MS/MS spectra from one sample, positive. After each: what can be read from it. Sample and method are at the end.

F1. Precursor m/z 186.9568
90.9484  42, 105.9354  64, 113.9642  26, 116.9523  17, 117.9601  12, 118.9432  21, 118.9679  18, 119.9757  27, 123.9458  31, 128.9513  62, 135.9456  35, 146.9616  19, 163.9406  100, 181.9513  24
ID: Likely inorganic or metal-containing ion. (p = 0.80). Eluted at 2.8 min.

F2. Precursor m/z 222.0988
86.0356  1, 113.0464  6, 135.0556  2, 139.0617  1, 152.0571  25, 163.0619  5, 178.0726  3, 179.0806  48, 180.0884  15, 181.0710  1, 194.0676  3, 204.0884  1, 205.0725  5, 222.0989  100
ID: Likely 6-Acetylhomopterin, CC(=O)C1=Nc2c(nc(N)[nH]c2=O)NCC1 (C9H11N5O2, [M+H]+). (p = 0.72). Eluted at 1.6 min.
Possible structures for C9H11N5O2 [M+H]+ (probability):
- 0.72 6-Acetylhomopterin, CC(=O)C1=Nc2c(nc(N)[nH]c2=O)NCC1
- 0.28 none of these

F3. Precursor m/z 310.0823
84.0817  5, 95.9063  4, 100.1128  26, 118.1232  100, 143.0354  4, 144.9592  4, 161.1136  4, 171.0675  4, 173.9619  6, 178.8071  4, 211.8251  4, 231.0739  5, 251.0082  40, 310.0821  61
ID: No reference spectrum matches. Formula: undetermined. By mass alone: 118.1232 C6H16NO+, 100.1128 C6H14N+, 84.0817 C5H10N+. Eluted at 0.6 min.

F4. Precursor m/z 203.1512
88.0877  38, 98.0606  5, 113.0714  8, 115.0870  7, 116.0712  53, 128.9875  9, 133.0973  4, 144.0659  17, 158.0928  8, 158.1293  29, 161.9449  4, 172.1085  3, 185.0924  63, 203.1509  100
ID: Ion C8H19N4O2+, likely [M+H]+ of C8H18N4O2; structure open. (p = 0.94). Eluted at 0.6 min.
Possible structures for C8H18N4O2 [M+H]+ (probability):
- 0.38 Symmetric dimethylarginine, CN=C(NC)NCCCC(N)C(=O)O
- 0.62 none of these

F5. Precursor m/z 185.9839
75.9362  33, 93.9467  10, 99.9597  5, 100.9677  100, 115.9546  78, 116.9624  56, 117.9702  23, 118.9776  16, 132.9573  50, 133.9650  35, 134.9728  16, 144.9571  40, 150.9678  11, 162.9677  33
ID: Likely inorganic or metal-containing ion. (p = 0.80). Eluted at 0.5 min.

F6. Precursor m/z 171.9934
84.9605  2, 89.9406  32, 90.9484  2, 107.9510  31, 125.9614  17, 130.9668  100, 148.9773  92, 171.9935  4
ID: Likely inorganic or metal-containing ion. (p = 0.80). Eluted at 1.8 min.

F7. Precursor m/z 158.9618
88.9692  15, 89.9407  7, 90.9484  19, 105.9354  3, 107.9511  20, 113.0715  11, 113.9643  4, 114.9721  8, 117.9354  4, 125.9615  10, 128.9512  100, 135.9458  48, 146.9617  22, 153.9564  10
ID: Likely inorganic or metal-containing ion. (p = 0.80). Eluted at 0.6 min.

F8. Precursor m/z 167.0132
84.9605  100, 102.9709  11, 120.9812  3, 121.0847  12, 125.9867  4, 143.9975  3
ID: Likely inorganic or metal-containing ion. (p = 0.80). Eluted at 1.0 min.

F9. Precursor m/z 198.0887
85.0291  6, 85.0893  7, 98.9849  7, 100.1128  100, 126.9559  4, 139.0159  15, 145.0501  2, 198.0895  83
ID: Tentative composition C8H12N3O3+. A better scan would help confirm this. Some main peaks are unassigned, so the spectrum may be mixed. Eluted at 0.6 min.

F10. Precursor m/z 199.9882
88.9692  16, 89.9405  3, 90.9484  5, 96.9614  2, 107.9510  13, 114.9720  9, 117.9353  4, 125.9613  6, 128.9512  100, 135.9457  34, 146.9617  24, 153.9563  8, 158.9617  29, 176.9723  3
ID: Likely inorganic or metal-containing ion. (p = 0.80). Eluted at 1.3 min.

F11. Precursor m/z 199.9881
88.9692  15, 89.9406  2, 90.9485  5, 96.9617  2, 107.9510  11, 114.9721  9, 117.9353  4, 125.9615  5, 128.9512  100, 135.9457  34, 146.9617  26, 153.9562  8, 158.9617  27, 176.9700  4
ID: Likely inorganic or metal-containing ion. (p = 0.80). Eluted at 1.0 min.

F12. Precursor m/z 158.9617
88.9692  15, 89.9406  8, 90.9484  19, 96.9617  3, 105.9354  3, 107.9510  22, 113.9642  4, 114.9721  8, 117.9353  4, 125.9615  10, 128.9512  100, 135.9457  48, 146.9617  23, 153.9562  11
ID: Likely inorganic or metal-containing ion. (p = 0.80). Eluted at 1.5 min.

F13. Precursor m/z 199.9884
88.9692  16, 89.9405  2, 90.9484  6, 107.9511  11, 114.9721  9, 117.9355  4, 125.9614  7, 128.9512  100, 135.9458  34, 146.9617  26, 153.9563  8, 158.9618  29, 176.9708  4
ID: Likely inorganic or metal-containing ion. (p = 0.80). Eluted at 0.5 min.

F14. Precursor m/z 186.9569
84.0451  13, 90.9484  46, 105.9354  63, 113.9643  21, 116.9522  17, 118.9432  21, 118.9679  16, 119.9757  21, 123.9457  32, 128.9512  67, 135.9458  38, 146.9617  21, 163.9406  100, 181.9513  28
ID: Likely inorganic or metal-containing ion. (p = 0.80). Eluted at 0.6 min.

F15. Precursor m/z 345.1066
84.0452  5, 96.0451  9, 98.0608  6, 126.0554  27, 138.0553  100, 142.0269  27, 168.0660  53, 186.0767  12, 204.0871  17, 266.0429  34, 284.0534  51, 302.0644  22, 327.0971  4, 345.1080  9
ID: Ion C10H22N2O9P+, likely [M+H]+ of C10H21N2O9P; structure open. (p = 0.86). Eluted at 0.6 min.
Possible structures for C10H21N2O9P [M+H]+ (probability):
- 0.25 CC(=O)NC1C(O)OC(COP(=O)(O)OCCN)C(O)C1O
- 0.08 CC(=O)NC1C(O)OC(CO)C(OP(=O)(O)OCCN)C1O (in silico)
- 0.67 none of these

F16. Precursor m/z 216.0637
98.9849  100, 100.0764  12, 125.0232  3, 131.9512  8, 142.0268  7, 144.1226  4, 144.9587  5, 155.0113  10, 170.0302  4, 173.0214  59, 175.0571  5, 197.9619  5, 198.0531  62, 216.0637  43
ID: Likely glycerol-3-phosphoethanolamine, NCCOP(=O)(O)OCC(O)CO (C5H14NO6P, [M+H]+). (p = 0.88). Eluted at 0.6 min.
Possible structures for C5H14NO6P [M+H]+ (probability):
- 0.88 glycerol-3-phosphoethanolamine, NCCOP(=O)(O)OCC(O)CO
- 0.12 none of these

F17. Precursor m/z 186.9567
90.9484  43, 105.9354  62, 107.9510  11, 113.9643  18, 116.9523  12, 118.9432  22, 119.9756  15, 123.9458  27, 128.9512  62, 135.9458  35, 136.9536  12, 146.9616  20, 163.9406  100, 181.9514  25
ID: Likely inorganic or metal-containing ion. (p = 0.80). Eluted at 2.2 min.

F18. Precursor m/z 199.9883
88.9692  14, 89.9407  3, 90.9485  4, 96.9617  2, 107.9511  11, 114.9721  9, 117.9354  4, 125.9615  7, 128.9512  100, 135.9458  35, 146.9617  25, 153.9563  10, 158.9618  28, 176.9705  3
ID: Likely inorganic or metal-containing ion. (p = 0.80). Eluted at 2.4 min.

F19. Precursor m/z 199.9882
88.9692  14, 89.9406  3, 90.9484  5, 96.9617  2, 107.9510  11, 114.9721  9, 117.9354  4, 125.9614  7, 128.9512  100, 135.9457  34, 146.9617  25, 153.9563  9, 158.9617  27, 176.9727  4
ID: Likely inorganic or metal-containing ion. (p = 0.80). Eluted at 1.8 min.

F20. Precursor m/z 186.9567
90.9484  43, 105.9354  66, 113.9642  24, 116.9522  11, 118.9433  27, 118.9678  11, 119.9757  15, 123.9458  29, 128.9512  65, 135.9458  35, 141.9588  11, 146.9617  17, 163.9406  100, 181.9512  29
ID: Likely inorganic or metal-containing ion. (p = 0.80). Eluted at 1.5 min.

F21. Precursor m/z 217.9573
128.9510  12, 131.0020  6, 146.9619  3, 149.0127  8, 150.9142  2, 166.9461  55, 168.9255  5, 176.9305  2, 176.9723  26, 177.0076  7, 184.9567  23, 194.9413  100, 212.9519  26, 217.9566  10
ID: Likely inorganic or metal-containing ion. (p = 0.80). Eluted at 2.7 min.

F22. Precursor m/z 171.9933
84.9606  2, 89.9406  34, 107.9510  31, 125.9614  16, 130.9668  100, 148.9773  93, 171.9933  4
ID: Likely inorganic or metal-containing ion. (p = 0.80). Eluted at 2.2 min.

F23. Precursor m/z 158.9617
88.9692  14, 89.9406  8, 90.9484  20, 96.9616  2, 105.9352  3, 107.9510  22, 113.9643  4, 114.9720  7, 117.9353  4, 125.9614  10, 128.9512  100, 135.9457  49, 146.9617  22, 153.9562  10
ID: Likely inorganic or metal-containing ion. (p = 0.80). Eluted at 2.2 min.

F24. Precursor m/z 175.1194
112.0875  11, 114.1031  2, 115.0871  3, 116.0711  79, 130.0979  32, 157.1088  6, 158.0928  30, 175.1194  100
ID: Likely Arginine, NC(N)=NCCCC(N)C(=O)O (C6H14N4O2, [M+H]+). Class: Carboxylic acids and derivatives. (p = 0.88). Eluted at 0.6 min.
Possible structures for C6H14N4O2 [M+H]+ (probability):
- 0.88 Arginine, NC(N)=NCCCC(N)C(=O)O
- 0.12 none of these

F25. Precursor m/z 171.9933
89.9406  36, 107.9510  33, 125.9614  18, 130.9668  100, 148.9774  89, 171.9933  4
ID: Likely inorganic or metal-containing ion. (p = 0.80). Eluted at 2.7 min.

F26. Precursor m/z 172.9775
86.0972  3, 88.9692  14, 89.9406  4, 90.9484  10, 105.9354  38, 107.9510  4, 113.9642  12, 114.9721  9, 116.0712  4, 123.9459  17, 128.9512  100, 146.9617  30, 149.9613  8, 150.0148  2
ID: Likely inorganic or metal-containing ion. (p = 0.80). Eluted at 0.6 min.

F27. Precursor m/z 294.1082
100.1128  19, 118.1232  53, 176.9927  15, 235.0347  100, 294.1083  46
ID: Ion C9H22NNaO6P+, likely [M+Na]+ of C9H22NO6P; structure open. (p = 0.75). Eluted at 0.6 min.
Possible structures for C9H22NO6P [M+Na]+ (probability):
- 0.26 CC(C[N+](C)(C)C)OP(=O)([O-])OCC(O)CO
- 0.05 C[N+](C)(C)CCCOP(=O)([O-])OCC(O)CO (in silico)
- 0.69 none of these

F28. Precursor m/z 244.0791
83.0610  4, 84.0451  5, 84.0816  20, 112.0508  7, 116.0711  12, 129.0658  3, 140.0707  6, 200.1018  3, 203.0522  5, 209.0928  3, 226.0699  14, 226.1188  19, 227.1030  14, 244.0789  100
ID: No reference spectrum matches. Formula: undetermined. Precursor loses H2O to 226.0699. By mass alone: 116.0711 C5H10NO2+, 112.0508 C4H6N3O+, 84.0816 C5H10N+, 84.0451 C4H6NO+. Commonly read as 84.0816 (lysine or pipecolate immonium), 84.0451 (glutamate or glutamine fragment), though other structures fit. Eluted at 0.6 min.

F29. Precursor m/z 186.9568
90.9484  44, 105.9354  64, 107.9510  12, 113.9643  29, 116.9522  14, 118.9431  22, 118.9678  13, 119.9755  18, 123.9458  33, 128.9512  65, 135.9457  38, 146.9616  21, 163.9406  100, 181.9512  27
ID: Likely inorganic or metal-containing ion. (p = 0.80). Eluted at 0.9 min.

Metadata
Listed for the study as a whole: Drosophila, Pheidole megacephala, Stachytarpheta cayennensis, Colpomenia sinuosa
Acquired on: Q Exactive
Material: insect
Extract: methanol-water (4:1)
Latitude and longitude as deposited: 21.62 N, 158.02 W
Method: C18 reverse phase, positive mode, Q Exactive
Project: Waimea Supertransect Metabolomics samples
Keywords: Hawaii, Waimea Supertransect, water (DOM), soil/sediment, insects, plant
